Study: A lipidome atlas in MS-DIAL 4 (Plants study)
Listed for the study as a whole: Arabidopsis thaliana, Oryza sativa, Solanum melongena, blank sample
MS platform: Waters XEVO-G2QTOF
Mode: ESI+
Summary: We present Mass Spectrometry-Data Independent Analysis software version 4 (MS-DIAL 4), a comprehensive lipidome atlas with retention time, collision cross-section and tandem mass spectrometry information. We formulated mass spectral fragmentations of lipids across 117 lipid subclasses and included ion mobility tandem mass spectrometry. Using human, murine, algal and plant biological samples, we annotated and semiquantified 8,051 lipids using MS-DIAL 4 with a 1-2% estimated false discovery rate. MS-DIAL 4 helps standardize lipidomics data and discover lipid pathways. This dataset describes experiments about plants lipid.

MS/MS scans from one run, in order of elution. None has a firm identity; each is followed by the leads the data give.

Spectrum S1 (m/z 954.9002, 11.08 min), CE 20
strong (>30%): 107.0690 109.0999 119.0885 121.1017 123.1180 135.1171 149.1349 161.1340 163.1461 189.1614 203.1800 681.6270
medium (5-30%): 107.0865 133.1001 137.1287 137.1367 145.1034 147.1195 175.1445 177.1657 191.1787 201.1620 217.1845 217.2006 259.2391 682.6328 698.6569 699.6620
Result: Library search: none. No formula scored well. By mass alone: 161.1340 C12H17+, 107.0865 C8H11+.

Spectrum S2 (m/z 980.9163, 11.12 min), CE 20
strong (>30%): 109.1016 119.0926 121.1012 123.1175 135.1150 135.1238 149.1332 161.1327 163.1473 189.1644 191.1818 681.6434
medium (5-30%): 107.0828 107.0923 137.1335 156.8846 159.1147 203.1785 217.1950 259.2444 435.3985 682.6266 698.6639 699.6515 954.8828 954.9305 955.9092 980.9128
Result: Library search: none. No formula scored well. By mass alone: 161.1327 C12H17+, 149.1332 C11H17+, 137.1335 C10H17+, 109.1016 C8H13+.

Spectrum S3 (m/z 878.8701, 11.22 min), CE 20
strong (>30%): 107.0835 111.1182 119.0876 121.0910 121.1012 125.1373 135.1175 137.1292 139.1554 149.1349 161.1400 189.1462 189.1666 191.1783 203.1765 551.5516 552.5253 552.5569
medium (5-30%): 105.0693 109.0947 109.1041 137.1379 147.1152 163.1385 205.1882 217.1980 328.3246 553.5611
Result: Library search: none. No formula scored well. By mass alone: 161.1400 C6H17N4O+, 111.1182 C8H15+.

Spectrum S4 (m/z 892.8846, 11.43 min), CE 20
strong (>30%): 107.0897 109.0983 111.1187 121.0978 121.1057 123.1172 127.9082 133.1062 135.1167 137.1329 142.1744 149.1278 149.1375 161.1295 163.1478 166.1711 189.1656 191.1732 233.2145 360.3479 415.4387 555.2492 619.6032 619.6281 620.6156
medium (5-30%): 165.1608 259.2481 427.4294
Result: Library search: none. No formula scored well. By mass alone: 137.1329 C10H17+.

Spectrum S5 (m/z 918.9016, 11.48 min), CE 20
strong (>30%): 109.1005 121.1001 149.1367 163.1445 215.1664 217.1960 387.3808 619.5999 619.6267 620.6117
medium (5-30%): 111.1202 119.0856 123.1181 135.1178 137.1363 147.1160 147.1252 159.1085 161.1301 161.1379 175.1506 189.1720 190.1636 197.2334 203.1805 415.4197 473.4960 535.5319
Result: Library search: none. No formula scored well. By mass alone: 163.1445 C7H19N2O2+, 147.1252 C5H15N4O+, 119.0856 C9H11+.

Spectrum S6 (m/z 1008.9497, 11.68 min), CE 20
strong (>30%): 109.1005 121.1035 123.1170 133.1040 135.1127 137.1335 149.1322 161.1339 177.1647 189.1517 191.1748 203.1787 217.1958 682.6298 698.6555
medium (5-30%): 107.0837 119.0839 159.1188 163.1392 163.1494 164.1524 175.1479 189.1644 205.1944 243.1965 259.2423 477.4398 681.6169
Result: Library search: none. No formula scored well. By mass alone: 163.1494 C12H19+, 161.1339 C12H17+, 149.1322 C11H17+, 137.1335 C10H17+.
